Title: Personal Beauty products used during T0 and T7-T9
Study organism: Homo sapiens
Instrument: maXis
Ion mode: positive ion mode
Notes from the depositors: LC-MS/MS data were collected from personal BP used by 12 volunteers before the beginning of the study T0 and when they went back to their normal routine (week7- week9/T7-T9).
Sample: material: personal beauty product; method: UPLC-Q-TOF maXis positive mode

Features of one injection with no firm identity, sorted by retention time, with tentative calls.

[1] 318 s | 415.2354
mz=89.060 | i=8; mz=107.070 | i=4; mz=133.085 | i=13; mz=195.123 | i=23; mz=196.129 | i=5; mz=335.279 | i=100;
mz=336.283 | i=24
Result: Tentative formulas, best first: C18H41O6P2+, score 0.08. Neutral losses: SO3 to 335.279. Fragments with one fitting formula: 89.060 C4H9O2+.

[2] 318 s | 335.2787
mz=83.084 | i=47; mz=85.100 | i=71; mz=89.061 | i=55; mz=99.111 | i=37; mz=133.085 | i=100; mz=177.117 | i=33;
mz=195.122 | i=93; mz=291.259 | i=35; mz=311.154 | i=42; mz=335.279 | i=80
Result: Tentative composition C18H39O5+. This scan alone may not settle the call.

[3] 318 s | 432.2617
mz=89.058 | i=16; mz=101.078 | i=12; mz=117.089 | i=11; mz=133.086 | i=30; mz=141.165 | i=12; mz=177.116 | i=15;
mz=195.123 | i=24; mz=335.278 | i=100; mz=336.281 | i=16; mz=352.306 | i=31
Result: Neutral losses: SO3 to 352.306. Fragments with one fitting formula: 141.165 C10H21+.

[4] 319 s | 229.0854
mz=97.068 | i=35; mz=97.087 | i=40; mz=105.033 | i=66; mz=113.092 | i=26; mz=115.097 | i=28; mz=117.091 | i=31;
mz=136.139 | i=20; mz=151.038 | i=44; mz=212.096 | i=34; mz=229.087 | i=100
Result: Tentative composition C14H13O3+.

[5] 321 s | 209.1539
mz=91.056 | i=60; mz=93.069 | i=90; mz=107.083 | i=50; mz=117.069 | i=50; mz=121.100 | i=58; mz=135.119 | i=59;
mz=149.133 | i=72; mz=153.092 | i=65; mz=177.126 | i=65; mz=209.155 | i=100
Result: Ion formula C13H21O2+; adduct and structure open.

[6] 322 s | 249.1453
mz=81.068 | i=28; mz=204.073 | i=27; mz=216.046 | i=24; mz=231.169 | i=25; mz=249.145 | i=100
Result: Tentative composition C13H22NaO3+. This ion alone may not settle the call.

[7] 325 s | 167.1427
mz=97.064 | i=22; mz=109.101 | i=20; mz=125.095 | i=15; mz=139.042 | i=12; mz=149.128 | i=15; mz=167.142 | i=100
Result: C11H19O+; most likely C11H18O as [M+H]+. No structure assigned.
Possible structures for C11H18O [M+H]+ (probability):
  2-Hexylidenecyclopentanone, CCCCCC=C1CCCC1=O 0.09
  3,6-dimethyl-6-propan-2-ylcyclohex-2-en-1-one, CC1=CC(=O)C(C)(C(C)C)CC1 0.08
  4-methyl-2-(2-methylpropylidene)cyclohexan-1-one, CC(C)C=C1CC(C)CCC1=O 0.06
  none of these 0.77
Peak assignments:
  167.142 = C11H19O+ (precursor)
  125.095 = C8H13O+ (C3H6 lost)
  109.101 = C8H13+ (C3H6O lost)
  97.064 = C6H9O+ (C5H10 lost)

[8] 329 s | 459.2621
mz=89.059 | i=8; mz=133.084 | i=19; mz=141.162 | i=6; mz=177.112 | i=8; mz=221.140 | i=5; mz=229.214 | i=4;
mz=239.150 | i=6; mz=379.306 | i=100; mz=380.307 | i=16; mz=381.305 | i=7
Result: Neutral losses: SO3 to 379.306. Fragments with one fitting formula: 141.162 C10H21+, 89.059 C4H9O2+.
